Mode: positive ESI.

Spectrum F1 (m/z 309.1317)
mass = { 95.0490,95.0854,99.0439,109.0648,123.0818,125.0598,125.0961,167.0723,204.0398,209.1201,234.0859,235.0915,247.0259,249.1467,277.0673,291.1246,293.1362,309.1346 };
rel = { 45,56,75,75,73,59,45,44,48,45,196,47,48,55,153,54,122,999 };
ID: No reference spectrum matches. Formula: undetermined. Small ions: 95.0854 C7H11+. It comes off at 2.2 min.

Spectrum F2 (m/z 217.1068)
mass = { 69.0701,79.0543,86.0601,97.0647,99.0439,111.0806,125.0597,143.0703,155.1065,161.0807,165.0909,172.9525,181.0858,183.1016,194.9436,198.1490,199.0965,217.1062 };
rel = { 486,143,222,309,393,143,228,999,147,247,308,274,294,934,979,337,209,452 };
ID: C10H17O5+; most likely C10H16O5 as [M+H]+. No structure assigned. It comes off at 1.6 min.
Fragment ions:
m/z 69.0701 C5H9+
m/z 79.0543 C6H7+
m/z 97.0647 C6H9O+
m/z 99.0439 C5H7O2+
m/z 111.0806 C7H11O+
m/z 125.0597 C7H9O2+ loss of C3H8O3
m/z 143.0703 C7H11O3+ loss of C3H6O2
m/z 155.1065 C9H15O2+ loss of CH2O3
m/z 161.0807 C7H13O4+ loss of C3H4O
m/z 181.0858 C10H13O3+ loss of 2 H2O
m/z 199.0965 C10H15O4+ loss of H2O
m/z 217.1062 precursor

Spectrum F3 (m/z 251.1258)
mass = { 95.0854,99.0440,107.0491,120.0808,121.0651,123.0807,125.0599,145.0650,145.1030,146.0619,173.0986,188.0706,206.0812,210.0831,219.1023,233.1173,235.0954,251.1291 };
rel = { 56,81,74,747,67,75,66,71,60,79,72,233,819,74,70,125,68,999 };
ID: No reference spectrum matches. Formula: undetermined. Small ions: 120.0808 C8H10N+, 95.0854 C7H11+. It comes off at 2.1 min.

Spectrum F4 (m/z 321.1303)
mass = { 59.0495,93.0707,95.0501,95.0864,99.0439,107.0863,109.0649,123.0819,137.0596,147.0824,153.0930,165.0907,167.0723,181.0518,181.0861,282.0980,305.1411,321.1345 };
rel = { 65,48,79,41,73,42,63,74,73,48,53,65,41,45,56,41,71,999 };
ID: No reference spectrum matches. Formula: undetermined. Small ions: 107.0863 C8H11+, 95.0864 C7H11+, 95.0501 C6H7O+, 93.0707 C7H9+, 59.0495 C3H7O+. It comes off at 2.5 min.

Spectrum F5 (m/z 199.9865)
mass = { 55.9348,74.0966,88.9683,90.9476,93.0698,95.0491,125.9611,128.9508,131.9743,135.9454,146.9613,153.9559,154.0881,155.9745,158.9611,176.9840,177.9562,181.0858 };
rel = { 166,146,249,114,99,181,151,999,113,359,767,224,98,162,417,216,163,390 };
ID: Reads as iron adduct ion (FeC5H8N2O3+). It comes off at 1.1 min.

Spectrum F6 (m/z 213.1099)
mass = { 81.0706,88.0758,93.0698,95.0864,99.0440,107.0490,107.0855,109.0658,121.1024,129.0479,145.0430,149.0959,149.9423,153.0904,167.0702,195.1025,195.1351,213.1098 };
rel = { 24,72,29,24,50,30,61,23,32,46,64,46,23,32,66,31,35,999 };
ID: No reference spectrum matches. Formula: undetermined. Small ions: 88.0758 C4H10NO+. It comes off at 2.7 min.

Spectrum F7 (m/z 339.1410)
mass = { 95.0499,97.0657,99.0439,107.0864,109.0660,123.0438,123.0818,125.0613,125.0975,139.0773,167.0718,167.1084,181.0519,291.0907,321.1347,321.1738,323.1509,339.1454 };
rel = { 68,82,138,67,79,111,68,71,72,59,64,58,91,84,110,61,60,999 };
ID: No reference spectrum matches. Formula: undetermined. Small ions: 109.0660 C7H9O+, 107.0864 C8H11+, 97.0657 C6H9O+, 95.0499 C6H7O+. It comes off at 2.2 min.

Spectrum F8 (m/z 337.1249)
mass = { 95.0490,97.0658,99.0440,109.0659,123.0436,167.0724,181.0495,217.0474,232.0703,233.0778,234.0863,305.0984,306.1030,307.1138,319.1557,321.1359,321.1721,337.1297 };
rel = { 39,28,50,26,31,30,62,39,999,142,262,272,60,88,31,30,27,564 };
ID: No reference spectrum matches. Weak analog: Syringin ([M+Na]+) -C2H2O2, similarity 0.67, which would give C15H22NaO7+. Formula: undetermined. Precursor loses CH4O to 305.0984. It comes off at 2.3 min.

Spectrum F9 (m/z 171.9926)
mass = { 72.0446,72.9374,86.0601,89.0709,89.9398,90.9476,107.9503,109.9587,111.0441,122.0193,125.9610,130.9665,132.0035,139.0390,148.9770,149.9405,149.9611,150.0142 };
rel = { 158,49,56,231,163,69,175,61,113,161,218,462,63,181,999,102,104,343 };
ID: Likely inorganic or metal-containing ion. A better scan would help confirm this. It comes off at 1.4 min.

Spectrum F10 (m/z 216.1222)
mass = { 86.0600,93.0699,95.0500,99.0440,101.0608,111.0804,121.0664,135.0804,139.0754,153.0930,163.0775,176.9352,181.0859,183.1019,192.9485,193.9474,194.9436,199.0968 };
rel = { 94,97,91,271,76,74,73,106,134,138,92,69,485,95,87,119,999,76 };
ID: C10H18NO4+; most likely C10H14O4 as [M+NH4]+. No structure assigned. Some main peaks are unassigned, so the spectrum may be mixed. It comes off at 1.2 min.

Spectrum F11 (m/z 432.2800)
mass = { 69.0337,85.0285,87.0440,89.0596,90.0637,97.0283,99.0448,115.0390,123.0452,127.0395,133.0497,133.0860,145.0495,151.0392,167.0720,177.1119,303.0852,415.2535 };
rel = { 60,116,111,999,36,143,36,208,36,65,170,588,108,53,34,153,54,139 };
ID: Likely Nonaethylene glycol, OCCOCCOCCOCCOCCOCCOCCOCCOCCO (C18H38O10, [M+NH4]+). Class: Organooxygen compounds. It comes off at 2.1 min.
Ranked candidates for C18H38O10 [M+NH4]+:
Nonaethylene glycol, OCCOCCOCCOCCOCCOCCOCCOCCOCCO, p=82%
not listed, p=18%
Fragment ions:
m/z 69.0337 C4H5O+
m/z 85.0285 C4H5O2+
m/z 87.0440 C4H7O2+
m/z 89.0596 C4H9O2+ (piece *CCOCCO)
m/z 97.0283 C5H5O2+
m/z 115.0390 C5H7O3+
m/z 127.0395 C6H7O3+
m/z 133.0497 C5H9O4+
m/z 133.0860 C6H13O3+ (piece *CCOCCOCCO)
m/z 145.0495 C6H9O4+
m/z 151.0392 C8H7O3+
m/z 177.1119 C8H17O4+ (piece *CCOCCOCCOCCO)
m/z 415.2535 C18H39O10+ loss of NH3

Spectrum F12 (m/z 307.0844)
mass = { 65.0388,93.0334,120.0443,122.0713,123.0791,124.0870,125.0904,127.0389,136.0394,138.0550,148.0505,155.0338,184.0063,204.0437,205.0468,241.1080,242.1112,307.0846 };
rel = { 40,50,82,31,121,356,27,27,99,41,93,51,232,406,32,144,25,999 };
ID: Likely Cc1cc(C)nc(NS(=O)(=O)c2ccc(NC=O)cc2)n1 (C13H14N4O3S, [M+H]+). Class: Benzene and substituted derivatives. It comes off at 1.9 min.
Ranked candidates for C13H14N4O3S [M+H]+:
Cc1cc(C)nc(NS(=O)(=O)c2ccc(NC=O)cc2)n1, p=73%
not listed, p=27%
Fragment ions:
m/z 65.0388 C5H5+
m/z 93.0334 C6H5O+
m/z 120.0443 C7H6NO+ (piece *c1ccc(NC=O)cc1)
m/z 122.0713 C6H8N3+ (piece *Nc1nc(C)cc(C)n1)
m/z 124.0870 C6H10N3+ (piece *Nc1nc(C)cc(C)n1)
m/z 127.0389 C6H7O3+
m/z 136.0394 C7H6NO2+
m/z 138.0550 C7H8NO2+
m/z 148.0505 C7H6N3O+
m/z 184.0063 C7H6NO3S+ (piece *S(=O)(=O)c1ccc(NC=O)cc1)
m/z 204.0437 C6H10N3O3S+
m/z 241.1080 C13H13N4O+ loss of H2O2S
m/z 307.0846 precursor

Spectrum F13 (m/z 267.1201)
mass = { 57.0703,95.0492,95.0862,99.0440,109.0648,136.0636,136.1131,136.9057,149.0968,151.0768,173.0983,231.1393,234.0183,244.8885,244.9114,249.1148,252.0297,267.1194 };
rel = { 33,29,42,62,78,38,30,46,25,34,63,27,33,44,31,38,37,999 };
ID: Best ion formula, uncertain: C12H20NaO5+. It comes off at 1.5 min.

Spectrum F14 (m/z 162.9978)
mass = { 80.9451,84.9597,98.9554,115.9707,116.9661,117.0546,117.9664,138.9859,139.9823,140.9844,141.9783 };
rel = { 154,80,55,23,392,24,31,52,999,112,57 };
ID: Likely inorganic or metal-containing ion. It comes off at 1.2 min.

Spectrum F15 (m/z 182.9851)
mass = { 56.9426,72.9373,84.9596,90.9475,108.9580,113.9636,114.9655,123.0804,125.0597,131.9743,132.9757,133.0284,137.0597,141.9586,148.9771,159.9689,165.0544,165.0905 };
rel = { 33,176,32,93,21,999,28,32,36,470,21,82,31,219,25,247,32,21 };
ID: Likely inorganic or metal-containing ion. It comes off at 1.1 min.

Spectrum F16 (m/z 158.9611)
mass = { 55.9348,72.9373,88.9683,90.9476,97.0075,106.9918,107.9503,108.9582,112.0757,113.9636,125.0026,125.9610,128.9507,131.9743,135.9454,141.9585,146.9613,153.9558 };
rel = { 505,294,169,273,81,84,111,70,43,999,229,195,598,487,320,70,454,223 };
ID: Likely inorganic or metal-containing ion. It comes off at 1.3 min.

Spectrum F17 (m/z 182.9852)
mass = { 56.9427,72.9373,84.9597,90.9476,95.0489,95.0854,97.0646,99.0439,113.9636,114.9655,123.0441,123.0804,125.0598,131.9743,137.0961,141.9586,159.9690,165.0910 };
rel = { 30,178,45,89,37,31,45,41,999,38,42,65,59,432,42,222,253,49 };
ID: Likely inorganic or metal-containing ion. It comes off at 1.8 min.

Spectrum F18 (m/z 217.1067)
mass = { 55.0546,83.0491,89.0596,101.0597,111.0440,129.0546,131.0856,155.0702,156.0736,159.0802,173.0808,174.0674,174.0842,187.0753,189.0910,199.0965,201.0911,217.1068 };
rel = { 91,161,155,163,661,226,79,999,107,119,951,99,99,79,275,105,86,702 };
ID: Tentatively Lactone G (AA-DEG), O=C1CCCCC(=O)OCCOCCO1 (C10H16O5, [M+H]+). It comes off at 2.2 min.
Ranked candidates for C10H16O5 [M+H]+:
Lactone G (AA-DEG), O=C1CCCCC(=O)OCCOCCO1, p=61%
not listed, p=39%
Fragment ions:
m/z 55.0546 C4H7+
m/z 83.0491 C5H7O+
m/z 89.0596 C4H9O2+
m/z 101.0597 C5H9O2+
m/z 111.0440 C6H7O2+
m/z 129.0546 C6H9O3+ loss of C4H8O2
m/z 155.0702 C8H11O3+ loss of C2H6O2
m/z 173.0808 C8H13O4+ loss of C2H4O
m/z 199.0965 C10H15O4+ loss of H2O
m/z 217.1068 precursor

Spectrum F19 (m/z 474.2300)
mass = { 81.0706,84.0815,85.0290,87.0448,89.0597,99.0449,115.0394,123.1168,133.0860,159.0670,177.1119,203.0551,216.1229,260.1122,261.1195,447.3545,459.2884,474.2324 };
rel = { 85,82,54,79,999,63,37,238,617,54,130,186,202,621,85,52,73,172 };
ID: Best ion formula, uncertain: C22H36NO10+. It comes off at 2.2 min.
Fragment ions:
m/z 81.0706 C6H9+
m/z 84.0815 C5H10N+
m/z 85.0290 C4H5O2+
m/z 87.0448 C4H7O2+
m/z 89.0597 C4H9O2+
m/z 99.0449 C5H7O2+
m/z 123.1168 C9H15+
m/z 133.0860 C6H13O3+
m/z 177.1119 C8H17O4+
m/z 203.0551 C8H11O6+
m/z 216.1229 C10H18NO4+
m/z 260.1122 C11H18NO6+
m/z 474.2324 precursor

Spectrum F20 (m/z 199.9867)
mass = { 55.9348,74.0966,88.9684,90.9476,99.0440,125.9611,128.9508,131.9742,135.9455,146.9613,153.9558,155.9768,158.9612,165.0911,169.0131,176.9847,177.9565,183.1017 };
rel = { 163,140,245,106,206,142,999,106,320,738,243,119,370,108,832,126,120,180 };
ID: Likely metal adduct ion. It comes off at 1.5 min.

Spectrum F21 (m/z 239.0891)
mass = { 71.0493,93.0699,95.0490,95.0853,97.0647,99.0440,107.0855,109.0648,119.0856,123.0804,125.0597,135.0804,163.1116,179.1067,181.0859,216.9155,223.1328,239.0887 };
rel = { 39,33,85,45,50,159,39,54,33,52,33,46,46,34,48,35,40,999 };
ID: C10H16NaO5+; most likely C10H16O5 as [M+Na]+. No structure assigned. It comes off at 2.2 min.
Fragment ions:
m/z 71.0493 C4H7O+
m/z 93.0699 C7H9+
m/z 95.0490 C6H7O+
m/z 95.0853 C7H11+
m/z 97.0647 C6H9O+
m/z 99.0440 C5H7O2+
m/z 107.0855 C8H11+
m/z 109.0648 C7H9O+
m/z 119.0856 C9H11+
m/z 125.0597 C7H9O2+
m/z 135.0804 C9H11O+
m/z 181.0859 C10H13O3+ loss of H3NaO2
m/z 239.0887 precursor

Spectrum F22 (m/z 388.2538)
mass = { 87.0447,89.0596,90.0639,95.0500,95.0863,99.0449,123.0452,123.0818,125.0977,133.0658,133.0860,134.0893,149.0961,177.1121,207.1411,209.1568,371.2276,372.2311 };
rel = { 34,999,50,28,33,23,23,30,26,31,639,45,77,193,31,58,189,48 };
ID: Likely Octaethylene glycol, OCCOCCOCCOCCOCCOCCOCCOCCO (C16H34O9, [M+NH4]+). It comes off at 2.0 min.
Ranked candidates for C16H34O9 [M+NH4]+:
Octaethylene glycol, OCCOCCOCCOCCOCCOCCOCCOCCO, p=87%
not listed, p=13%
Fragment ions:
m/z 89.0596 C4H9O2+ (piece *CCOCCO)
m/z 133.0860 C6H13O3+ (piece *CCOCCOCCO)
m/z 149.0961 C10H13O+
m/z 177.1121 C8H17O4+ (piece *CCOCCOCCOCCO)
m/z 371.2276 C16H35O9+ loss of NH3

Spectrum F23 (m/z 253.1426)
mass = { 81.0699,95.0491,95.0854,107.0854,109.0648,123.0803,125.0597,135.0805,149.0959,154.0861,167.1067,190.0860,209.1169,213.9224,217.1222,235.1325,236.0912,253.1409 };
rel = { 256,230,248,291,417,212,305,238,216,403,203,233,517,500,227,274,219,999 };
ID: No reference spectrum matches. Formula: undetermined. Precursor loses H2O to 235.1325, 2 H2O to 217.1222, C6H10O4 to 107.0854. Small ions: 107.0854 C8H11+, 95.0854 C7H11+, 81.0699 C6H9+. It comes off at 2.5 min.

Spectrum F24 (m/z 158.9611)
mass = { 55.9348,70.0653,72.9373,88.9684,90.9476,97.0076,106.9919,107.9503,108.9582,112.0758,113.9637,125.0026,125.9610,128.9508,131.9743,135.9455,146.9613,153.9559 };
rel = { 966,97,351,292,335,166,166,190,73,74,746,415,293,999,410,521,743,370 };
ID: Likely inorganic or metal-containing ion. It comes off at 2.1 min.

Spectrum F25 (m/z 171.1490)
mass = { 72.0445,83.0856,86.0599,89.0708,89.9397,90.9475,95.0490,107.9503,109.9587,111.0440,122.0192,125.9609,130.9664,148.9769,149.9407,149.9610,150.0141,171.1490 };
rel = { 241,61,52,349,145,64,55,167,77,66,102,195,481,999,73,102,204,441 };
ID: Best ion formula, uncertain: C9H19N2O+. Some main peaks are unassigned, so the spectrum may be mixed. It comes off at 1.2 min.

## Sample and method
Source: Homo sapiens
Instrument: Q Exactive
Preparation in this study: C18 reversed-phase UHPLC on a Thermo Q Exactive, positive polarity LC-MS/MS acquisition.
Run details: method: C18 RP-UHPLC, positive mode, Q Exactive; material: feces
Study: ONR HumanStudy
